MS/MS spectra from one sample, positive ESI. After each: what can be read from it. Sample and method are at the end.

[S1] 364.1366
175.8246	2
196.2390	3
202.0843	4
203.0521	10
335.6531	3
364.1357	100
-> Unassigned. Retention time: 1.3 min.

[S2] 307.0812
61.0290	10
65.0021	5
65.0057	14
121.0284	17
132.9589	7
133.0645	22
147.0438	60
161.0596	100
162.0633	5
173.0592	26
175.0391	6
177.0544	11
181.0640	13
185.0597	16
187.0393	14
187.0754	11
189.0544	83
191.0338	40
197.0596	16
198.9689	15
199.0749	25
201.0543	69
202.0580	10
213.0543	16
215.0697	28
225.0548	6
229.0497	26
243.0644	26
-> By mass alone: 133.0645 C9H9O+, 61.0290 C2H5O2+. Retention time: 1.5 min.

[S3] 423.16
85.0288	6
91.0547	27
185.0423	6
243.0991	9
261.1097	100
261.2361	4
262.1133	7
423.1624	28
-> By mass alone: 91.0547 C7H7+, 85.0288 C4H5O2+. Commonly read as 91.0547 (benzyl or tropylium), though other structures fit. Retention time: 1.5 min.

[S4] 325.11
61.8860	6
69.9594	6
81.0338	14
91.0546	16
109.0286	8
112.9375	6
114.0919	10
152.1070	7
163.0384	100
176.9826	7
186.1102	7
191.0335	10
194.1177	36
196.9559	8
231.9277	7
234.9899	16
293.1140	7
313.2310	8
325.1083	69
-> By mass alone: 114.0919 C6H12NO+, 109.0286 C6H5O2+, 91.0546 C7H7+, 81.0338 C5H5O+. Commonly read as 91.0546 (benzyl or tropylium), though other structures fit. Retention time: 1.5 min.

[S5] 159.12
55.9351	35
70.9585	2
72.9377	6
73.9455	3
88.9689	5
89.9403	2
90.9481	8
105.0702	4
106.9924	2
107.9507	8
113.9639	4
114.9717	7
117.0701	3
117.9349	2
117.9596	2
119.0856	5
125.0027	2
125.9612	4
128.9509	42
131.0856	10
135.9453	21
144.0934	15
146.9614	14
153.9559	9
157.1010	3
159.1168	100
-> Unassigned. Retention time: 1.6 min.

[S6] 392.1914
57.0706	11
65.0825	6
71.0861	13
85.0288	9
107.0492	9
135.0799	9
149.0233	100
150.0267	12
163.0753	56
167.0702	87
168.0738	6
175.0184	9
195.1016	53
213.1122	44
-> By mass alone: 107.0492 C7H7O+, 85.0288 C4H5O2+, 71.0861 C5H11+. Retention time: 1.6 min.

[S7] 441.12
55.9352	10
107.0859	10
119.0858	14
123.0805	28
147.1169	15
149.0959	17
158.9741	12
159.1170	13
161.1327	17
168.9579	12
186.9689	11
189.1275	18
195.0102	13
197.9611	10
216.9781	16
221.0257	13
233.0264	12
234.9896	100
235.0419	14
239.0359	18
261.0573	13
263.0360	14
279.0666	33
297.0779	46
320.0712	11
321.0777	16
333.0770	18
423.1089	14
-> By mass alone: 161.1327 C12H17+, 159.1170 C12H15+, 149.0959 C10H13O+, 147.1169 C11H15+, 123.0805 C8H11O+, 119.0858 C9H11+, 107.0859 C8H11+. Retention time: 1.6 min.

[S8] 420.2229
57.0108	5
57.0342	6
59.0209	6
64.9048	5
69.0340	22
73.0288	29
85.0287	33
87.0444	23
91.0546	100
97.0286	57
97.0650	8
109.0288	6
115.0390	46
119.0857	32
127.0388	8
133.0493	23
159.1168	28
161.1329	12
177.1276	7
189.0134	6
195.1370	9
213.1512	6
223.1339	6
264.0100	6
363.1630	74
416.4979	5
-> By mass alone: 161.1329 C12H17+, 159.1168 C12H15+, 127.0388 C6H7O3+, 119.0857 C9H11+, 115.0390 C5H7O3+, 109.0288 C6H5O2+, 97.0650 C6H9O+, 97.0286 C5H5O2+, 91.0546 C7H7+, 87.0444 C4H7O2+, 85.0287 C4H5O2+, 73.0288 C3H5O2+, 69.0340 C4H5O+. Commonly read as 91.0546 (benzyl or tropylium), though other structures fit. Retention time: 1.6 min.

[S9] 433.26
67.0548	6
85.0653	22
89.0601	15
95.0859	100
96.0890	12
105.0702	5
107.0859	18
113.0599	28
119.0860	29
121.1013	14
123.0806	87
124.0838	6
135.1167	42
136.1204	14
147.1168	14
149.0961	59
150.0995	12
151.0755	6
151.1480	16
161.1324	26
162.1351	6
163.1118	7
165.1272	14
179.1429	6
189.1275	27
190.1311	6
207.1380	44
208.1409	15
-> By mass alone: 165.1272 C11H17O+, 163.1118 C11H15O+, 161.1324 C12H17+, 151.1480 C11H19+, 149.0961 C10H13O+, 147.1168 C11H15+, 123.0806 C8H11O+, 119.0860 C9H11+, 113.0599 C6H9O2+, 107.0859 C8H11+, 105.0702 C8H9+, 95.0859 C7H11+, 89.0601 C4H9O2+, 85.0653 C5H9O+, 67.0548 C5H7+. Commonly read as 89.0601 (polyethylene glycol unit), though other structures fit. Retention time: 1.7 min.

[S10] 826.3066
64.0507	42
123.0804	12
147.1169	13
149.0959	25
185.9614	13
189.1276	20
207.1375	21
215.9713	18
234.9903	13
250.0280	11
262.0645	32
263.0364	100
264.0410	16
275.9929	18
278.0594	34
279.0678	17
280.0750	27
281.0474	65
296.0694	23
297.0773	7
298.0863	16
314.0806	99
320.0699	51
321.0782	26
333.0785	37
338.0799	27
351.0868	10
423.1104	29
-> By mass alone: 149.0959 C10H13O+, 147.1169 C11H15+, 123.0804 C8H11O+. Retention time: 1.7 min.

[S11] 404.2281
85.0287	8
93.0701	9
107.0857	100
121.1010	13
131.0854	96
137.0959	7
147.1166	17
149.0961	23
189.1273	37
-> By mass alone: 149.0961 C10H13O+, 147.1166 C11H15+, 137.0959 C9H13O+, 131.0854 C10H11+, 107.0857 C8H11+, 93.0701 C7H9+, 85.0287 C4H5O2+. Retention time: 1.8 min.

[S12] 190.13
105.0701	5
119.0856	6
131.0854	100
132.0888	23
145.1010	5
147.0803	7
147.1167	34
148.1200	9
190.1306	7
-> The ion is C13H17O+. What was isolated is the M+1 isotope of that ion. (p = 0.90). Retention time: 1.8 min.

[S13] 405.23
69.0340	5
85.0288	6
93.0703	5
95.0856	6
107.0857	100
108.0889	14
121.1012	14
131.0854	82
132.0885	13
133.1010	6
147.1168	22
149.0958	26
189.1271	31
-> Likely formula C19H30O8 ([M+NH4]+, ion C19H34NO8+). What was isolated is the M+1 isotope of that ion. (p = 0.78). Retention time: 1.8 min.

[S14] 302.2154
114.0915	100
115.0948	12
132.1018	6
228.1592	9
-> Tentative composition C15H29N2O4+. What was isolated is the M+1 isotope of that ion. (p = 0.65). Retention time: 1.9 min.

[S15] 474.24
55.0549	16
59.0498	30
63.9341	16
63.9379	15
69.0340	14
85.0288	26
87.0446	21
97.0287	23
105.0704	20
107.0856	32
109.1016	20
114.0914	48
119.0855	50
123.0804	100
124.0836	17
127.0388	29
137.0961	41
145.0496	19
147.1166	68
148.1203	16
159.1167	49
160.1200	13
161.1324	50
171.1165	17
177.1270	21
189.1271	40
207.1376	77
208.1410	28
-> Tentative composition C23H37O10+. What was isolated is the M+1 isotope of that ion. (p = 0.61). Retention time: 2.0 min.

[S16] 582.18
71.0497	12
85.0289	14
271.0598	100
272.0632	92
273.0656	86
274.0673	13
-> By mass alone: 85.0289 C4H5O2+, 71.0497 C4H7O+. Retention time: 2.2 min.

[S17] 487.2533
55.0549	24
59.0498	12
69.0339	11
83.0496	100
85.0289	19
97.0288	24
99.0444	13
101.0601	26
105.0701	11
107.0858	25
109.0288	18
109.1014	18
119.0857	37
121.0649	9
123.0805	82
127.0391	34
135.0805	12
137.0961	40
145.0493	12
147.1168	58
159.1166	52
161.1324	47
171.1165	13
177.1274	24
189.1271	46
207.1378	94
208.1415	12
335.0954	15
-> By mass alone: 171.1165 C13H15+, 161.1324 C12H17+, 159.1166 C12H15+, 147.1168 C11H15+, 137.0961 C9H13O+, 135.0805 C9H11O+, 127.0391 C6H7O3+, 123.0805 C8H11O+, 121.0649 C8H9O+, 119.0857 C9H11+, 109.1014 C8H13+, 109.0288 C6H5O2+, 107.0858 C8H11+, 105.0701 C8H9+, 101.0601 C5H9O2+, 99.0444 C5H7O2+, 97.0288 C5H5O2+, 85.0289 C4H5O2+, 83.0496 C5H7O+, 69.0339 C4H5O+. Retention time: 2.2 min.

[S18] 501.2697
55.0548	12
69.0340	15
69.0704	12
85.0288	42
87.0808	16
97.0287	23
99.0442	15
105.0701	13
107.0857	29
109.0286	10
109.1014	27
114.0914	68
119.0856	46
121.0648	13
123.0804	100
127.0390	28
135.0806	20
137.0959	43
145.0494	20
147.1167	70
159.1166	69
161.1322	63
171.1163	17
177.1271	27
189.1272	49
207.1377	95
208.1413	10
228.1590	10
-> By mass alone: 161.1322 C12H17+, 159.1166 C12H15+, 147.1167 C11H15+, 137.0959 C9H13O+, 135.0806 C9H11O+, 127.0390 C6H7O3+, 123.0804 C8H11O+, 121.0648 C8H9O+, 119.0856 C9H11+, 114.0914 C6H12NO+, 109.1014 C8H13+, 109.0286 C6H5O2+, 107.0857 C8H11+, 105.0701 C8H9+, 99.0442 C5H7O2+, 97.0287 C5H5O2+, 87.0808 C5H11O+, 85.0288 C4H5O2+, 69.0704 C5H9+, 69.0340 C4H5O+, 55.0548 C4H7+. Retention time: 2.6 min.

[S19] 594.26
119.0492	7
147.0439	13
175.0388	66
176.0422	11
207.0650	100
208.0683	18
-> Tentative composition C30H41O12+. What was isolated is the M+1 isotope of that ion. (p = 0.65). Retention time: 2.7 min.

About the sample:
Sample origin: Euphorbiaceae
Mass spectrometer: Q-Exactive Plus
Preparation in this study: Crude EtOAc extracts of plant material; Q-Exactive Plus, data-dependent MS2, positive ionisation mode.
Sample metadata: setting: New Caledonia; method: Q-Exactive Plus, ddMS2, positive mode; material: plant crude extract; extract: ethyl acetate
Project: New Caledonian Euphorbiaceae part1
